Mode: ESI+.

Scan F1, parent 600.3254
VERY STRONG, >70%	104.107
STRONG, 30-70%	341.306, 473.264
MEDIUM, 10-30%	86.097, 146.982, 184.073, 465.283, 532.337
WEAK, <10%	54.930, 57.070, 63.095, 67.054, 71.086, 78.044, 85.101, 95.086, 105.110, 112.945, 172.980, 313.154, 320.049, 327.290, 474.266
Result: By mass alone: 104.107 C5H14NO+, 86.097 C5H12N+, 71.086 C5H11+, 57.070 C4H9+. Retention 6.6 min.

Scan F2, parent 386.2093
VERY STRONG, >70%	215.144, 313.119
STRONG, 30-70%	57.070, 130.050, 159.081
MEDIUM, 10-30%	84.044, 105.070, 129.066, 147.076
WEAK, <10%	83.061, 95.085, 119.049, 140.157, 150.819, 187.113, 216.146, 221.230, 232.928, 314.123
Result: By mass alone: 147.076 C5H11N2O3+, 130.050 C5H8NO3+, 129.066 C5H9N2O2+, 105.070 C8H9+, 95.085 C7H11+, 84.044 C4H6NO+, 83.061 C4H7N2+, 57.070 C4H9+. Retention 6.7 min.

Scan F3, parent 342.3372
VERY STRONG, >70%	296.330 [C20H42N+], 342.337 [C21H44NO2+ (precursor)]
MEDIUM, 10-30%	105.033, 163.076, 184.073, 262.252 [C18H32N+]
WEAK, <10%	57.070 [C4H9+], 69.070, 72.081 [C4H10N+], 82.946, 85.029, 86.097 [C5H12N+], 90.977, 95.085, 297.334
Result: Tentatively 2-(hexadecylamino)-3-methylbutanoic acid, CCCCCCCCCCCCCCCCNC(C(=O)O)C(C)C or a related isomer (C21H43NO2, [M+H]+). Retention 6.7 min.
Structure candidates for C21H43NO2 [M+H]+, most likely first: 2-(hexadecylamino)-3-methylbutanoic acid, CCCCCCCCCCCCCCCCNC(C(=O)O)C(C)C, p=0.68 | CCCCCCCCCCCCCCCNC(C(=O)O)C(C)CC, p=0.12 | not listed, p=0.20

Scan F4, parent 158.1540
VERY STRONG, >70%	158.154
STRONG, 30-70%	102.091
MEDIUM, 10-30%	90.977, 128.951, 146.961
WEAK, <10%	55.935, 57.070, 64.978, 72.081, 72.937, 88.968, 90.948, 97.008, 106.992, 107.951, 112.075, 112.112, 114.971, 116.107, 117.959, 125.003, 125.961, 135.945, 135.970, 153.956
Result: Likely formula C9H19NO ([M+H]+, ion C9H20NO+). Retention 6.7 min.

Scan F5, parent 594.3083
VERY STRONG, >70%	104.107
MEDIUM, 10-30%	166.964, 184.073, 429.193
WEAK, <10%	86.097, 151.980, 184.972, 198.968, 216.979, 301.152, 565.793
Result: By mass alone: 104.107 C5H14NO+, 86.097 C5H12N+. Retention 6.6 min.

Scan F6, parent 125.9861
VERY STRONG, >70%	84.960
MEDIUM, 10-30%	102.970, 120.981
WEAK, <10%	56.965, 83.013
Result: Probably not a sample metabolite as such: calcium adduct ion, CaC3H4NO2+. Retention 6.7 min.

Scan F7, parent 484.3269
VERY STRONG, >70%	67.055 [C5H7+], 81.070 [C6H9+], 91.054 [C7H7+], 93.070 [C7H9+], 95.086 [C7H11+], 105.070 [C8H9+], 119.085 [C9H11+], 131.086 [C10H11+], 133.101 [C10H13+], 171.117 [C13H15+]
STRONG, 30-70%	69.070 [C5H9+], 79.055 [C6H7+], 81.034 [C5H5O+], 85.028 [C4H5O2+], 97.029 [C5H5O2+], 107.085 [C8H11+], 117.070 [C9H9+], 121.101 [C9H13+], 129.070 [C10H9+], 135.117 [C10H15+], 143.086 [C11H11+], 145.101 [C11H13+], 147.117 [C11H15+], 157.102 [C12H13+], 175.148 [C13H19+], 185.132 [C14H17+], 203.179 [C15H23+], 269.226
Result: Likely formula C26H42O7 ([M+NH4]+, ion C26H46NO7+). Retention 6.6 min.

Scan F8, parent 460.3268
VERY STRONG, >70%	81.034 [C5H5O+], 81.070 [C6H9+], 95.086 [C7H11+]
STRONG, 30-70%	67.055 [C5H7+], 69.034 [C4H5O+], 69.070 [C5H9+], 85.028 [C4H5O2+], 93.070 [C7H9+], 97.028 [C5H5O2+], 105.070 [C8H9+], 109.028 [C6H5O2+], 109.101 [C8H13+], 121.101 [C9H13+], 123.117 [C9H15+], 127.039 [C6H7O3+], 263.237 [C18H31O+], 371.258 [C24H35O3+], 389.268 [C24H37O4+], 407.280 [C24H39O5+]
MEDIUM, 10-30%	83.086 [C6H11+], 97.101 [C7H13+], 107.085 [C8H11+], 119.085 [C9H11+], 133.101 [C10H13+], 135.117 [C10H15+], 147.117 [C11H15+], 161.133 [C12H17+], 175.148 [C13H19+]
Result: A weak lead: FA 18:2 ester of glucose, C24H42O7, [M+NH4]+. Retention 6.6 min.

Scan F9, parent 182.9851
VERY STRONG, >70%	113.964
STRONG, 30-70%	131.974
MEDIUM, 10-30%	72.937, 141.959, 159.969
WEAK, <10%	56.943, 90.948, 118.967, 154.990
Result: Likely inorganic or metal-containing ion. Retention 6.7 min.

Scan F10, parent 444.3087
VERY STRONG, >70%	199.073 [C6H16O5P+], 299.161 [C12H28O6P+]
STRONG, 30-70%	57.070 [C4H9+], 399.249 [C18H40O7P+]
MEDIUM, 10-30%	55.055 [C4H7+], 83.086 [C6H11+], 101.096 [C6H13O+], 143.010 [C2H8O5P+]
WEAK, <10%	81.070 [C6H9+], 83.049 [C5H7O+], 85.029 [C4H5O2+], 90.977, 98.984 [H4O4P+], 125.000 [C2H6O4P+], 128.887, 275.795, 301.879, 345.086, 395.428
Result: Likely formula C20H43O7P ([M+NH4]+, ion C20H47NO7P+). Class: Organic phosphoric acids and derivatives. Retention 6.6 min.

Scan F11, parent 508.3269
VERY STRONG, >70%	104.107 [C5H14NO+]
STRONG, 30-70%	67.055 [C5H7+], 79.054 [C6H7+], 81.070 [C6H9+], 91.054 [C7H7+], 93.070 [C7H9+], 105.070 [C8H9+], 119.086 [C9H11+], 131.085 [C10H11+]
MEDIUM, 10-30%	69.034 [C4H5O+], 81.034 [C5H5O+], 85.028 [C4H5O2+], 95.086 [C7H11+], 97.028 [C5H5O2+], 107.086 [C8H11+], 109.101 [C8H13+], 117.070 [C9H9+], 121.101 [C9H13+], 129.070 [C10H9+], 133.101 [C10H13+], 143.085 [C11H11+], 145.101 [C11H13+], 147.117 [C11H15+], 159.117 [C12H15+], 161.132 [C12H17+], 171.117 [C13H15+], 181.101 [C14H13+], 185.132 [C14H17+]
Result: Tentative composition C28H46NO7+. Retention 6.7 min.

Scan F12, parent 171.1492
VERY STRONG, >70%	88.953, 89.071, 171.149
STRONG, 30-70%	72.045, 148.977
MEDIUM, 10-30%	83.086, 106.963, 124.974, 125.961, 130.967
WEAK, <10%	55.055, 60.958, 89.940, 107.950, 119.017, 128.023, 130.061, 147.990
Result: Likely formula C9H18N2O ([M+H]+, ion C9H19N2O+). Retention 6.6 min.

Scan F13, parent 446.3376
VERY STRONG, >70%	446.337 [C26H44N3O3+ (precursor)]
STRONG, 30-70%	273.221 [C19H29O+]
MEDIUM, 10-30%	161.132 [C12H17+], 255.211 [C19H27+], 426.318
WEAK, <10%	146.018
Result: Tentative composition C26H44N3O3+. Retention 6.7 min.
Structure candidates, most likely first: CC(=O)OC1CCC2(C)C(=CCC3C2CCC2(C)C(NC(=O)C4CCCN4)CCC32)C1 as [M+NH4]+, p=0.11 | CNCCN(C)C(=O)ON=C(C)C1CCC2C3CCC4=CC(O)CCC4(C)C3CCC12C as [M+H]+, p=0.04 | CCNCCNC(=O)ON=C(C)C1CCC2C3CC=C4CC(O)CCC4(C)C3CCC12C as [M+H]+, p=0.04 | CNCCN(C)C(=O)ON=C(C)C1CCC2C3CC=C4CC(O)CCC4(C)C3CCC12C as [M+H]+, p=0.04 | not listed, p=0.77

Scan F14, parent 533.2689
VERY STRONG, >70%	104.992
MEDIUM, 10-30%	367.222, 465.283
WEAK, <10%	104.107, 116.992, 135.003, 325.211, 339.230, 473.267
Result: By mass alone: 104.107 C5H14NO+. Tentative formulas, best first: C27H42N4O3PS+ (88% of fragment height). Retention 6.7 min.

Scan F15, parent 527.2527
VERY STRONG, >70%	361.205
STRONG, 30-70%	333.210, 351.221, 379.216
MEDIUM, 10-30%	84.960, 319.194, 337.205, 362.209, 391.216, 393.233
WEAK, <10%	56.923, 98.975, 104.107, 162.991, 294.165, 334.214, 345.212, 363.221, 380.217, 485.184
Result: Losses from the precursor: C6H8O6 to 351.221. By mass alone: 104.107 C5H14NO+. Tentative formulas, best first: C24H39N4O7S+ (87% of fragment height). Retention 6.6 min.
